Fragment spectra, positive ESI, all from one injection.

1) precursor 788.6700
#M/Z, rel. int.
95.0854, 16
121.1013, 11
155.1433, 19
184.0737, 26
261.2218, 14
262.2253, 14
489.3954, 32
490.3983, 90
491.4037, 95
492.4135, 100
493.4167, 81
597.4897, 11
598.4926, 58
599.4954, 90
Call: Small ions: 155.1433 C10H19O+, 121.1013 C9H13+, 95.0854 C7H11+. Formula: undetermined. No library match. RT 25.0 min.

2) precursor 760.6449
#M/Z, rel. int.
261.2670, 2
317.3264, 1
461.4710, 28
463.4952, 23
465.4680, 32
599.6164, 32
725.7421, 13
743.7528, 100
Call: Ion formula C47H86NO6+; adduct and structure open. A better scan would help confirm this. RT 25.0 min.

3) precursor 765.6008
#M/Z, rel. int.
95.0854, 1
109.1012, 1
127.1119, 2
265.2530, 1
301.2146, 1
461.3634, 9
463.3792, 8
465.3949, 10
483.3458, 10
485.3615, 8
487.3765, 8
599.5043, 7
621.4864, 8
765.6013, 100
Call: Best ion formula, uncertain: C47H82NaO6+. RT 25.0 min.
Fragment ions: 95.0854 = C7H11+ | 109.1012 = C8H13+ | 127.1119 = C8H15O+ | 265.2530 = C18H33O+ | 301.2146 = C18H30NaO2+ | 461.3634 = C29H49O4+ | 463.3792 = C29H51O4+ | 465.3949 = C29H53O4+ | 621.4864 = C39H66NaO4+ | 765.6013 = precursor

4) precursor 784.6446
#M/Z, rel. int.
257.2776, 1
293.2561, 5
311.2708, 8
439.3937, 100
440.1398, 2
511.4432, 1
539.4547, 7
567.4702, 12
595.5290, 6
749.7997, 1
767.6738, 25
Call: C49H86NO6+; most likely C49H82O6 as [M+NH4]+. No structure assigned. Likely class: Glycerolipids. A better scan would help confirm this. (p = 0.92). RT 25.0 min.
Fragment ions: 439.3937 = C31H51O+ | 595.5290 = C37H71O5+

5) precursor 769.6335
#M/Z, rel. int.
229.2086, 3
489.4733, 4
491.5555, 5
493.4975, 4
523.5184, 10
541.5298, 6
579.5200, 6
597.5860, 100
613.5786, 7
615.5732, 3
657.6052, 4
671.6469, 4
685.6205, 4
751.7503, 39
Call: Best ion formula, uncertain: C49H85O6+. A better scan would help confirm this. RT 25.1 min.

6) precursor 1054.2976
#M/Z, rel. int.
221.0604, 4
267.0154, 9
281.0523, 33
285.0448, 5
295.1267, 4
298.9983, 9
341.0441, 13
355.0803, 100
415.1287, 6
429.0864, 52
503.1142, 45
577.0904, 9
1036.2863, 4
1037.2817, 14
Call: Reads as siloxane background ion. A better scan would help confirm this. (p = 0.93). RT 25.1 min.

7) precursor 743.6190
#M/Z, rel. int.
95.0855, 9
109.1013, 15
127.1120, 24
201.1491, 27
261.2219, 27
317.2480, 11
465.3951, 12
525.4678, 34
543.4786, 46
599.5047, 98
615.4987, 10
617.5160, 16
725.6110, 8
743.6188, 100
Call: C47H83O6+; most likely C47H82O6 as [M+H]+. No structure assigned. (p = 0.85). RT 25.0 min.
Fragment ions: 95.0855 = C7H11+ | 109.1013 = C8H13+ | 127.1120 = C8H15O+ | 201.1491 = C11H21O3+ | 261.2219 = C18H29O+ | 317.2480 = C21H33O2+ | 465.3951 = C29H53O4+ | 525.4678 = C36H61O2+ | 543.4786 = C36H63O3+ | 599.5047 = C39H67O4+ | 615.4987 = C39H67O5+ | 617.5160 = C39H69O5+ | 725.6110 = C47H81O5+ | 743.6188 = precursor

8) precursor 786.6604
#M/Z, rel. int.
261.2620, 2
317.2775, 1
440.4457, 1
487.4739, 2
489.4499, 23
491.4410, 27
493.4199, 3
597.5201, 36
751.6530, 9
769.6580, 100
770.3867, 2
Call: Ion formula C49H88NO6+; adduct and structure open. Likely class: Glycerolipids. A better scan would help confirm this. (p = 0.96). RT 25.0 min.
Fragment ions: 489.4499 = C29H61O5+ | 769.6580 = C49H87NO5+•

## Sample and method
Organism: Homo sapiens
MS platform: LTQ Velos ETD
Sample: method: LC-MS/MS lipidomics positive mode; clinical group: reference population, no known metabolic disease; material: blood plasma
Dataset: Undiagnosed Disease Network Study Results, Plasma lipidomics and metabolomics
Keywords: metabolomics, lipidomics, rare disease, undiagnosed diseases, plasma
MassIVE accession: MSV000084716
